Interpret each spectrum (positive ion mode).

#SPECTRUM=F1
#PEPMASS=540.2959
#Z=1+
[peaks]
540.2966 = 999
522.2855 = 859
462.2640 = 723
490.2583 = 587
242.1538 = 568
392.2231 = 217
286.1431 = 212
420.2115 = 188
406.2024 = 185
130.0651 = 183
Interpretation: Best ion formula, uncertain: C31H42NO7+. Observed at 4.5 min.
Peak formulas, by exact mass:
- m/z 130.0651 C9H8N+
- m/z 286.1431 C14H22O6+•
- m/z 392.2231 C25H30NO3+ (C6H12O4 lost)
- m/z 406.2024 C25H28NO4+ (C6H14O3 lost)
- m/z 420.2115 C30H28O2+•
- m/z 462.2640 C29H36NO4+ (C2H6O3 lost)
- m/z 522.2855 C31H40NO6+ (H2O lost)
- m/z 540.2966 precursor

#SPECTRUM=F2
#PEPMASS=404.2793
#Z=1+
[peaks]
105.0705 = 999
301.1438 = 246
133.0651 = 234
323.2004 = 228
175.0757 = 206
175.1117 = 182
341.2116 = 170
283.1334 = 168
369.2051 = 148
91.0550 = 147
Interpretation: Best ion formula, uncertain: C24H38NO4+. Observed at 4.3 min.
Peak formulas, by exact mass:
- m/z 91.0550 C7H7+
- m/z 105.0705 C8H9+
- m/z 133.0651 C9H9O+
- m/z 175.0757 C11H11O2+
- m/z 175.1117 C12H15O+
- m/z 341.2116 C22H29O3+ (C2H9NO lost)

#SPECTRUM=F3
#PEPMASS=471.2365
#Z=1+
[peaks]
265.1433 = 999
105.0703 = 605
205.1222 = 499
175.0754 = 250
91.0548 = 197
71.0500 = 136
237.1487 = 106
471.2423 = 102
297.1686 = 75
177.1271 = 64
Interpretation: Small ions: 105.0703 C8H9+, 91.0548 C7H7+, 71.0500 C4H7O+. Commonly read as 91.0548 (benzyl or tropylium), though other structures fit. Observed at 4.4 min.

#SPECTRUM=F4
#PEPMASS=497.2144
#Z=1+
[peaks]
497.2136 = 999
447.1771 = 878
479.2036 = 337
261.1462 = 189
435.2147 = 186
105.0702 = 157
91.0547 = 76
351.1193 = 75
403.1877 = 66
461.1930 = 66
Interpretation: Small ions: 105.0702 C8H9+, 91.0547 C7H7+. Ranked ion formulas (unconfirmed): C23H33N2O10+, score 0.21. Observed at 4.6 min.

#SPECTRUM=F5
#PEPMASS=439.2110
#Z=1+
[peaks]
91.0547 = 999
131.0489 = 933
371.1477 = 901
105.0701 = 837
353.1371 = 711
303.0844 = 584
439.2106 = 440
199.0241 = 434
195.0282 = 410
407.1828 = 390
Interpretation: Best ion formula, uncertain: C26H31O6+. This scan alone may not settle the call. Observed at 4.4 min.

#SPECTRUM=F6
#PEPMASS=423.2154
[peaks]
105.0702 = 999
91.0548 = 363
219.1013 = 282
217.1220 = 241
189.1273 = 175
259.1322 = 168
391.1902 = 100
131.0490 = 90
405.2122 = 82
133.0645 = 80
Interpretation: Best ion formula, uncertain: C26H31O5+. Observed at 4.3 min.
Peak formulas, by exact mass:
- m/z 91.0548 C7H7+
- m/z 105.0702 C8H9+
- m/z 131.0490 C9H7O+
- m/z 133.0645 C9H9O+
- m/z 189.1273 C13H17O+

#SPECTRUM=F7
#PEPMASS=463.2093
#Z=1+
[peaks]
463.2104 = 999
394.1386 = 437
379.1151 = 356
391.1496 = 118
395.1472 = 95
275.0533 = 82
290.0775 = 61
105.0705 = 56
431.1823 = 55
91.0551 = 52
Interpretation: C26H32NaO6+; most likely C26H32O6 as [M+Na]+. No structure assigned. Observed at 4.3 min.

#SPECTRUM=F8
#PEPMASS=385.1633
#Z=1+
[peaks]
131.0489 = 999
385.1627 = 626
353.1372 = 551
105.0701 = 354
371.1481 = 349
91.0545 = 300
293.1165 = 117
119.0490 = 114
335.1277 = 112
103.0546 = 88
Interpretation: Small ions: 105.0701 C8H9+, 103.0546 C8H7+, 91.0545 C7H7+. Commonly read as 91.0545 (benzyl or tropylium), though other structures fit. Observed at 4.5 min.

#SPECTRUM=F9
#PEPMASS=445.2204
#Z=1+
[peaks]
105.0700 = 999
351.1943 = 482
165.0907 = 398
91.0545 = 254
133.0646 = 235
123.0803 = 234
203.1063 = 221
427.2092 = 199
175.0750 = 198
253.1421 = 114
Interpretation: Best ion formula, uncertain: C25H33O7+. This ion alone may not settle the call. Observed at 4.4 min.
Peak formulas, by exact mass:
- m/z 91.0545 C7H7+
- m/z 105.0700 C8H9+
- m/z 123.0803 C8H11O+
- m/z 133.0646 C9H9O+
- m/z 165.0907 C10H13O2+

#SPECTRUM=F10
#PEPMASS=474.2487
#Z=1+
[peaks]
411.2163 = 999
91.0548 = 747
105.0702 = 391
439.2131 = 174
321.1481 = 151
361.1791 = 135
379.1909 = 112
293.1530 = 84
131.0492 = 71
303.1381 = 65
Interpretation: The ion is C26H36NO7+. This ion alone may not settle the call. Observed at 4.3 min.
Peak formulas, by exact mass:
- m/z 91.0548 C7H7+
- m/z 105.0702 C8H9+
- m/z 131.0492 C9H7O+
- m/z 379.1909 C24H27O4+ (C2H9NO3 lost)
- m/z 439.2131 C26H31O6+ (H2O + NH3 lost)

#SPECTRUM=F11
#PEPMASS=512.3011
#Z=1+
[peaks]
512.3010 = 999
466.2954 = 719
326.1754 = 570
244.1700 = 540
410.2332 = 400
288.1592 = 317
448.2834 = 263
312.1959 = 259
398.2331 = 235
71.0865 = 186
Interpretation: Best ion formula, uncertain: C30H42NO6+. Observed at 4.5 min.
Peak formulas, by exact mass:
- m/z 71.0865 C5H11+
- m/z 244.1700 C16H22NO+
- m/z 312.1959 C20H26NO2+
- m/z 326.1754 C20H24NO3+ (C10H18O3 lost)
- m/z 398.2331 C24H32NO4+ (C6H10O2 lost)
- m/z 410.2332 C25H32NO4+ (C5H10O2 lost)
- m/z 448.2834 C26H40O6+•
- m/z 466.2954 C29H40NO4+ (CH2O2 lost)
- m/z 512.3010 precursor

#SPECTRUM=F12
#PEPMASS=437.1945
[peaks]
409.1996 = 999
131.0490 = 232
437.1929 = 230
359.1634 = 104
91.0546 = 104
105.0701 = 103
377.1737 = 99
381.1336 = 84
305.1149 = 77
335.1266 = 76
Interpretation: Best ion formula, uncertain: C26H29O6+. This scan alone may not settle the call. Observed at 4.4 min.

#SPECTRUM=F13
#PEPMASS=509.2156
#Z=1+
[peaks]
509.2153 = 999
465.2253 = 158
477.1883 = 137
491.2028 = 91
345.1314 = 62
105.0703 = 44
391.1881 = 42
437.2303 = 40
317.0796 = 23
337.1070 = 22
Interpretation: Small ions: 105.0703 C8H9+. Observed at 4.5 min.

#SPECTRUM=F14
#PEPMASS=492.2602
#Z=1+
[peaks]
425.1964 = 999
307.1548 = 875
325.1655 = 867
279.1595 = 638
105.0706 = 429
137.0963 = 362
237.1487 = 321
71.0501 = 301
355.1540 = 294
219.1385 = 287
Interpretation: Small ions: 105.0706 C8H9+, 71.0501 C4H7O+. Ranked ion formulas (unconfirmed): C26H38NO8+, score 0.35. Observed at 4.4 min.

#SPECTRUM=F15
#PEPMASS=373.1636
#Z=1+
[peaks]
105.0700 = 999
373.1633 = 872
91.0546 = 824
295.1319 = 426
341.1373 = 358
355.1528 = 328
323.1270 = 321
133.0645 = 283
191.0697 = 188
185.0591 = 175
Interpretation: Small ions: 105.0700 C8H9+, 91.0546 C7H7+. Commonly read as 91.0546 (benzyl or tropylium), though other structures fit. Observed at 4.4 min.

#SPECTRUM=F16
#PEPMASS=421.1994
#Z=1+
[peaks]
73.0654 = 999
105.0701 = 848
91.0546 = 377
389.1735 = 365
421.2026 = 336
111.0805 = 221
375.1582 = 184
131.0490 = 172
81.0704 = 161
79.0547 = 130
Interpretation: Best ion formula, uncertain: C26H29O5+. This ion alone may not settle the call. Observed at 4.6 min.
Peak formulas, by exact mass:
- m/z 73.0654 C4H9O+
- m/z 79.0547 C6H7+
- m/z 81.0704 C6H9+
- m/z 91.0546 C7H7+
- m/z 105.0701 C8H9+
- m/z 111.0805 C7H11O+
- m/z 131.0490 C9H7O+
- m/z 421.2026 precursor

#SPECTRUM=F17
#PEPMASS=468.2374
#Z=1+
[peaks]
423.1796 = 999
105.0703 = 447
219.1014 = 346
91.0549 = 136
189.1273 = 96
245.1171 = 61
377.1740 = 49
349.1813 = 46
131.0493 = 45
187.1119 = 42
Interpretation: Best ion formula, uncertain: C27H34NO6+. This ion alone may not settle the call. Observed at 4.3 min.

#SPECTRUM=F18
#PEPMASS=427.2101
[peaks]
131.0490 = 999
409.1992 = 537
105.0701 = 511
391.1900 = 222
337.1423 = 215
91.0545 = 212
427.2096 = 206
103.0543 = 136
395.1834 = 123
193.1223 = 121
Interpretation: Best ion formula, uncertain: C25H31O6+. Observed at 4.4 min.
Peak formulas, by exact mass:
- m/z 91.0545 C7H7+
- m/z 103.0543 C8H7+
- m/z 105.0701 C8H9+
- m/z 131.0490 C9H7O+
- m/z 193.1223 C12H17O2+
- m/z 427.2096 precursor

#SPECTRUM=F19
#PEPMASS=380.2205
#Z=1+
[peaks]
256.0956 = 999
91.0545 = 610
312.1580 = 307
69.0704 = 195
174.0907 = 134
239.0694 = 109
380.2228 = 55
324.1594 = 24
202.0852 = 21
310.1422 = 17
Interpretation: Small ions: 91.0545 C7H7+, 69.0704 C5H9+. Commonly read as 91.0545 (benzyl or tropylium), though other structures fit. Ranked ion formulas (unconfirmed): C17H35NO6P+, score 0.11. Observed at 4.5 min.

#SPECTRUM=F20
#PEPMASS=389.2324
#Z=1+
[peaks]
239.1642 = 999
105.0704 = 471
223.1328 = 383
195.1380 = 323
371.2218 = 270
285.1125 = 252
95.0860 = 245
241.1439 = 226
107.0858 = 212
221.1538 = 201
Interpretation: Best ion formula, uncertain: C23H33O5+. Observed at 4.5 min.
Peak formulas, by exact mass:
- m/z 95.0860 C7H11+
- m/z 105.0704 C8H9+
- m/z 107.0858 C8H11+
- m/z 195.1380 C12H19O2+ (C11H14O3 lost)
- m/z 221.1538 C14H21O2+ (C9H12O3 lost)
- m/z 223.1328 C13H19O3+ (C10H14O2 lost)
- m/z 239.1642 C14H23O3+ (C9H10O2 lost)
- m/z 241.1439 C13H21O4+ (C10H12O lost)
- m/z 371.2218 C23H31O4+ (H2O lost)

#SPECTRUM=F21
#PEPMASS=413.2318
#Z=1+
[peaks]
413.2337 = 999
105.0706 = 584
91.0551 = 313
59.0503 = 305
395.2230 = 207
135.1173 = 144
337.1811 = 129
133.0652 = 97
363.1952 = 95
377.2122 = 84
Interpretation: Best ion formula, uncertain: C25H33O5+. Observed at 4.5 min.
Peak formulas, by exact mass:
- m/z 59.0503 C3H7O+
- m/z 91.0551 C7H7+
- m/z 105.0706 C8H9+
- m/z 133.0652 C9H9O+
- m/z 135.1173 C10H15+
- m/z 337.1811 C22H25O3+ (C3H8O2 lost)
- m/z 377.2122 C25H29O3+ (2 H2O lost)
- m/z 395.2230 C25H31O4+ (H2O lost)
- m/z 413.2337 precursor

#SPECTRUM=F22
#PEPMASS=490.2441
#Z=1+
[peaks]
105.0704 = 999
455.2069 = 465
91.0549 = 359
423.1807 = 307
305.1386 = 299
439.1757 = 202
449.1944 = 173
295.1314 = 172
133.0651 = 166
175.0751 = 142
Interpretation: Best ion formula, uncertain: C26H36NO8+. Observed at 4.3 min.
Peak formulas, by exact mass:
- m/z 91.0549 C7H7+
- m/z 105.0704 C8H9+
- m/z 133.0651 C9H9O+
- m/z 175.0751 C11H11O2+
- m/z 305.1386 C17H21O5+ (C9H15NO3 lost)
- m/z 423.1807 C25H27O6+ (CH9NO2 lost)
- m/z 455.2069 C26H31O7+ (H2O + NH3 lost)
Structure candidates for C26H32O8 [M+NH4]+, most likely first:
- Bryophyllin A, CC12OC3CC(O1)C1(C=O)C4C(O)CC5(C)C(c6ccc(=O)oc6)CCC5(O)C4CCC1(C3)O2 (0.09)
- deoxylimonoic acid, CC1=C2CC(=O)OC(c3ccoc3)C2(C)CCC1C12COC(=O)CC1OC(C)(C)C2CC(=O)O (0.06)
- not listed (0.85)

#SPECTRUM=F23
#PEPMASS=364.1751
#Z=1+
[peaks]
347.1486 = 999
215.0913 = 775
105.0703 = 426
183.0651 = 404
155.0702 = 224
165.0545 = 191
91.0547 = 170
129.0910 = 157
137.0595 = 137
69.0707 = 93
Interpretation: C19H26NO6+; most likely C19H22O6 as [M+NH4]+. No structure assigned. Observed at 4.3 min.
Peak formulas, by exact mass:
- m/z 69.0707 C5H9+
- m/z 91.0547 C7H7+
- m/z 105.0703 C8H9+
- m/z 129.0910 C7H13O2+
- m/z 137.0595 C8H9O2+
- m/z 155.0702 C8H11O3+
- m/z 165.0545 C9H9O3+ (C10H17NO3 lost)
- m/z 183.0651 C9H11O4+ (C10H15NO2 lost)
- m/z 215.0913 C10H15O5+ (C9H11NO lost)

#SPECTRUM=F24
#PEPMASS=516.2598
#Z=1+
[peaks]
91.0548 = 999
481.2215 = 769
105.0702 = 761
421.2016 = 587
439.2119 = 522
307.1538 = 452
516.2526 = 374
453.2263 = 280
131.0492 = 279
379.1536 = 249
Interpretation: Best ion formula, uncertain: C28H38NO8+. Observed at 4.5 min.
Peak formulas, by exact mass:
- m/z 91.0548 C7H7+
- m/z 105.0702 C8H9+
- m/z 131.0492 C9H7O+
- m/z 421.2016 C26H29O5+ (C2H9NO3 lost)
- m/z 439.2119 C26H31O6+ (C2H7NO2 lost)

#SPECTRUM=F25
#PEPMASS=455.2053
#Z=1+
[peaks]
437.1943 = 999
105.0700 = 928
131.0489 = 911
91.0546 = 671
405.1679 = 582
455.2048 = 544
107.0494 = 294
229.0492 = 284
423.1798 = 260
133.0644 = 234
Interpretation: Neutral losses: CH4O to 423.1798. Small ions: 107.0494 C7H7O+, 105.0700 C8H9+, 91.0546 C7H7+. Commonly read as 91.0546 (benzyl or tropylium), though other structures fit. Observed at 4.4 min.

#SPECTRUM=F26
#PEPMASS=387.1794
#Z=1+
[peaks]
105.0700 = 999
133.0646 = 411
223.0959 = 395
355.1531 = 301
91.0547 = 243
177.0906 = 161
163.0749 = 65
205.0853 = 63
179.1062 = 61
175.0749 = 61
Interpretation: Small ions: 105.0700 C8H9+, 91.0547 C7H7+. Commonly read as 91.0547 (benzyl or tropylium), though other structures fit. Observed at 4.4 min.

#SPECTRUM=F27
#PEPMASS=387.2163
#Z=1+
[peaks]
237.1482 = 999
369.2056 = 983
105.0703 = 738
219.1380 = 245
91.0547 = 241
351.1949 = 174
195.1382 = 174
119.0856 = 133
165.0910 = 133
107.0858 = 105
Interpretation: C23H31O5+; most likely C23H30O5 as [M+H]+. No structure assigned. Observed at 4.2 min.

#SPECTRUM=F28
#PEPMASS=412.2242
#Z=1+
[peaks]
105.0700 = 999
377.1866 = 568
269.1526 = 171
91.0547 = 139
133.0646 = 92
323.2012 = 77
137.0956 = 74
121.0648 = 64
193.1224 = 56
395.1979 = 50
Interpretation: Small ions: 105.0700 C8H9+, 91.0547 C7H7+. Ranked ion formulas (unconfirmed): C23H30N3O4+, score 0.34. Observed at 4.4 min.

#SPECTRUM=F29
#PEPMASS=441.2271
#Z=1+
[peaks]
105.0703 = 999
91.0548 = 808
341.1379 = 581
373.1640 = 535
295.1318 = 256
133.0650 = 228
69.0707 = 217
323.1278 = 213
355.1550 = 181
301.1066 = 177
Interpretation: Best ion formula, uncertain: C26H33O6+. Observed at 4.3 min.
Peak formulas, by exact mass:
- m/z 69.0707 C5H9+
- m/z 91.0548 C7H7+
- m/z 105.0703 C8H9+
- m/z 133.0650 C9H9O+
- m/z 323.1278 C20H19O4+ (C6H14O2 lost)
- m/z 355.1550 C21H23O5+ (C5H10O lost)

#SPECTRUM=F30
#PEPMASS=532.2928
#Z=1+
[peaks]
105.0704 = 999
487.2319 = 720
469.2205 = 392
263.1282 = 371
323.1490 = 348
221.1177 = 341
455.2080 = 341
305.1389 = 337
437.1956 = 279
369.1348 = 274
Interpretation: Small ions: 105.0704 C8H9+. Observed at 4.5 min.

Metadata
Source: Secamone ligustrifolia
MS platform: Q Exactive
Preparation in this study: Leaves extracted with 100% ethyl acetate, C18 solid phase extraction, reverse phase C18 LC-MS on Q Exactive, positive electrospray ionization.
Extract: ethyl acetate (100%)
Method: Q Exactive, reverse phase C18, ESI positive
Material: leaves
Dataset: sdiv ecometabolomics toydataset
